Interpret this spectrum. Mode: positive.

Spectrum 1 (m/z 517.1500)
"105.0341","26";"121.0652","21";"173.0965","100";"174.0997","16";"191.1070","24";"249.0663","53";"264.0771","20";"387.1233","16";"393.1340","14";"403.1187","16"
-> By mass alone: 121.0652 C8H9O+. RT = 38.7 min

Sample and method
Sample origin: Aspergillus terreus
Instrument: Q Exactive
Study design: Fungal artificial chromosome mass spectrometry (FAC-MS) study in which Aspergillus species extracts are used to detect metabolites from heterologously expressed biosynthetic gene clusters. Runs cover A. aculeatus, A. terreus and A. wentii, four each.
Project: FAC-MS A terreus
Tags: FAC-MS
